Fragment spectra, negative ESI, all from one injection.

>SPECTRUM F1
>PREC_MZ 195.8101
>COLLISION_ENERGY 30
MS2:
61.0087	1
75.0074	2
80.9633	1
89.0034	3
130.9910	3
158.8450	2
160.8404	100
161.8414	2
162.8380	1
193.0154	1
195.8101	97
Likely inorganic or metal-containing ion. tR 1647 s.

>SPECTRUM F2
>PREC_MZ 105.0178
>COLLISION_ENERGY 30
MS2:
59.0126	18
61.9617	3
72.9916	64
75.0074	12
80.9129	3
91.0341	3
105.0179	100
Losses from the precursor: CH2O to 75.0074, CH4O to 72.9916, CH2O2 to 59.0126. tR 1688 s.

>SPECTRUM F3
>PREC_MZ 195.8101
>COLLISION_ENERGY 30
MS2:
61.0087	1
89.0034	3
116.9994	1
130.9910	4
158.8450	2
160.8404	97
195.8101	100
Likely inorganic or metal-containing ion. tR 1636 s.

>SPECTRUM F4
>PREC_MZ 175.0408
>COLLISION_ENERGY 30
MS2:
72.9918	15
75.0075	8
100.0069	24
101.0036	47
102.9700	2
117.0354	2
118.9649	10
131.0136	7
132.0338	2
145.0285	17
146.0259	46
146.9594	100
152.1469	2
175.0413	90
Losses from the precursor: CH2O to 145.0285, C2H5NO2 to 100.0069. tR 1649 s.

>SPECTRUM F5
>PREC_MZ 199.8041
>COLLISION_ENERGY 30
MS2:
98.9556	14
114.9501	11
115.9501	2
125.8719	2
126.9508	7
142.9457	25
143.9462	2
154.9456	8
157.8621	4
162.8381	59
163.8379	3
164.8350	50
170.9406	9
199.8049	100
Likely inorganic or metal-containing ion. tR 1669 s.

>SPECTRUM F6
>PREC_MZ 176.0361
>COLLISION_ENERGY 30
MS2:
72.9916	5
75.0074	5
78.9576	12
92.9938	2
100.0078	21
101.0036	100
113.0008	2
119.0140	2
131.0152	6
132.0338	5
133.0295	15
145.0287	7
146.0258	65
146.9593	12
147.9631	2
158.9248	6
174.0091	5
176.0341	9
Losses from the precursor: HNCO to 133.0295, C2H5NO2 to 101.0036. tR 1650 s.

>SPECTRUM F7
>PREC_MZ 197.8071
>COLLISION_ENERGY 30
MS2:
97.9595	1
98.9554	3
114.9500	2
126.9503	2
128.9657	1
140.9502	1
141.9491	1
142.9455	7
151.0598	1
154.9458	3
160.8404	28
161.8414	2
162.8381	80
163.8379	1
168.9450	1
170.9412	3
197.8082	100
Likely inorganic or metal-containing ion. tR 1678 s.

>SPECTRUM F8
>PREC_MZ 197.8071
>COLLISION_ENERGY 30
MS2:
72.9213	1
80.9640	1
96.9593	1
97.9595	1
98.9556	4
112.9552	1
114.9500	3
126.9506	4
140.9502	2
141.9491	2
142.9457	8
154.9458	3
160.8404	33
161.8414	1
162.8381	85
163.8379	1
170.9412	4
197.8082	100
Likely inorganic or metal-containing ion. tR 1667 s.

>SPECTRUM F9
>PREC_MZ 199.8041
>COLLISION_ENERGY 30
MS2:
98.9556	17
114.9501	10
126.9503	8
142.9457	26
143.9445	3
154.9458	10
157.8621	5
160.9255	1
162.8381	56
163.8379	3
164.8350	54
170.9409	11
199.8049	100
Likely inorganic or metal-containing ion. tR 1647 s.

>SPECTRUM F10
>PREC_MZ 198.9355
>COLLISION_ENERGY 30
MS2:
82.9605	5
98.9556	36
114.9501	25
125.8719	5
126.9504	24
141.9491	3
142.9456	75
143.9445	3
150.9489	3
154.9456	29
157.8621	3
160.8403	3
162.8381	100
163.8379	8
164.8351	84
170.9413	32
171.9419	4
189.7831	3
Likely inorganic or metal-containing ion. tR 1681 s.

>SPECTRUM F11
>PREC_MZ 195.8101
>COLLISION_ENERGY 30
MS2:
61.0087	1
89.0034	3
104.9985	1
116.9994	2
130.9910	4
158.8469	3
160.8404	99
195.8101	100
Likely inorganic or metal-containing ion. tR 1678 s.

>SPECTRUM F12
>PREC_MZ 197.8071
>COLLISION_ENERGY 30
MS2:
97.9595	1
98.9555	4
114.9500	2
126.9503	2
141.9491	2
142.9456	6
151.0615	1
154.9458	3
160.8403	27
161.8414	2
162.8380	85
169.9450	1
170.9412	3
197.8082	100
Likely inorganic or metal-containing ion. tR 1636 s.

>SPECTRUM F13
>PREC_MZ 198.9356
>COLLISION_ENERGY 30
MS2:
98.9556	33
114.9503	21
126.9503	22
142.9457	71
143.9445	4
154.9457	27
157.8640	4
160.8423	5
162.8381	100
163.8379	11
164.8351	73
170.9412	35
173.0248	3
Likely inorganic or metal-containing ion. tR 1660 s.

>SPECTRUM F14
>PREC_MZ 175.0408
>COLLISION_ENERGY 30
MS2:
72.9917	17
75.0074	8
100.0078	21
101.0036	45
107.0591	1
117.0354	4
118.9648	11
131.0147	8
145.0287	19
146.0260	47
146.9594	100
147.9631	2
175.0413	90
Losses from the precursor: CH2O to 145.0287, C2H5NO2 to 100.0078. tR 1681 s.

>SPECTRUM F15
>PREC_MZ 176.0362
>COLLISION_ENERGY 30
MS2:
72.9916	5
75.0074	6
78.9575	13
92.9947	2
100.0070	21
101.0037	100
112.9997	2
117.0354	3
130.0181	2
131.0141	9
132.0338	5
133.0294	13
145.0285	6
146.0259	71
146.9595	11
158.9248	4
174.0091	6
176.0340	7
Losses from the precursor: HNCO to 133.0294, C2H5NO2 to 101.0037. tR 1661 s.

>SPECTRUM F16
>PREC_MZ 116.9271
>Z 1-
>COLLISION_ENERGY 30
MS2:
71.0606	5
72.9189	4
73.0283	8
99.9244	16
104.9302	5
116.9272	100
Likely inorganic or metal-containing ion. tR 1676 s.

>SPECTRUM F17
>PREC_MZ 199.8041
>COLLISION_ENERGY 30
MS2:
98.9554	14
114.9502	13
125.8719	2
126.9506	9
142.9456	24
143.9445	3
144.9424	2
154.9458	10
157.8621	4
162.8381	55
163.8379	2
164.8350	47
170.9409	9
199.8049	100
Likely inorganic or metal-containing ion. tR 1690 s.

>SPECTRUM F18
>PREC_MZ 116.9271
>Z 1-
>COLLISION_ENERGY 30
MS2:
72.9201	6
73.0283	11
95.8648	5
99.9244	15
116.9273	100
Likely inorganic or metal-containing ion. tR 1656 s.

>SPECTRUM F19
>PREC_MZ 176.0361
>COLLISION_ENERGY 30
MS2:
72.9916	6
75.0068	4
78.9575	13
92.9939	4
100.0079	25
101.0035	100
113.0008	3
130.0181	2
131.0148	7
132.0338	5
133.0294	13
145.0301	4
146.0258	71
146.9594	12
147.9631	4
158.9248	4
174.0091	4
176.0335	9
Losses from the precursor: HNCO to 133.0294, C2H5NO2 to 101.0035. tR 1671 s.

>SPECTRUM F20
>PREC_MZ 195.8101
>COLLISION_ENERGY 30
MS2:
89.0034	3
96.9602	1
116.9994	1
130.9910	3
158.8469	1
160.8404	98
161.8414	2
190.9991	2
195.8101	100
Likely inorganic or metal-containing ion. tR 1668 s.

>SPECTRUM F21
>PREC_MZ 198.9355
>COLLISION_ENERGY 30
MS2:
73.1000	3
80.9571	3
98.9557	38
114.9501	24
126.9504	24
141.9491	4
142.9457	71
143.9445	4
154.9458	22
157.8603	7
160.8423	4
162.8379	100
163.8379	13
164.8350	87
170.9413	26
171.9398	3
Likely inorganic or metal-containing ion. tR 1639 s.

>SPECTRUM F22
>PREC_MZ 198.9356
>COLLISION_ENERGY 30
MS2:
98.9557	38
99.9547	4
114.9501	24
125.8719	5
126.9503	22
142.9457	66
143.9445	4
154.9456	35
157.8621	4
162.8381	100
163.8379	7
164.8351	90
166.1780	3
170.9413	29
Likely inorganic or metal-containing ion. tR 1671 s.

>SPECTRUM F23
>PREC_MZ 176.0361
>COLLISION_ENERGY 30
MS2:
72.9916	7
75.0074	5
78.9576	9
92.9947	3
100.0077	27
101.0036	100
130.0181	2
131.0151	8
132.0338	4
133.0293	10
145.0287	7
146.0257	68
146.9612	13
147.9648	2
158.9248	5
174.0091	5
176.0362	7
Losses from the precursor: HNCO to 133.0293, C2H5NO2 to 101.0036. tR 1629 s.

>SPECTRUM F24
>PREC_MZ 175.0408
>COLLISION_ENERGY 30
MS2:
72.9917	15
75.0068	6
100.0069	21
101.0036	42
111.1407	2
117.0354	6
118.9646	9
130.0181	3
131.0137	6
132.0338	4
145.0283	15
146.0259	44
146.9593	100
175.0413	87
Losses from the precursor: CH2O to 145.0283, C2H5NO2 to 100.0069. tR 1639 s.

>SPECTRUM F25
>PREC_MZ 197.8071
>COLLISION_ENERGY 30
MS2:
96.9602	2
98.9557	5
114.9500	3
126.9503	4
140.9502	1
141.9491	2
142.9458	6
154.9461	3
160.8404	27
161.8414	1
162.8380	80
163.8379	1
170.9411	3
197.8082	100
Likely inorganic or metal-containing ion. tR 1657 s.

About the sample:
Species: Homo sapiens
Acquired on: Agilent 6545 QTOF
Sample: strain: MDA-MB-231; material: breast cancer cells; genotype: KDM2B knockdown (shKDM2B); extract: 80% methanol; chromatography: Reversed phase; Agilent InfityLab Poroshell 120 SB-C18 (100 x 2.1mm, 2.7um)
Project: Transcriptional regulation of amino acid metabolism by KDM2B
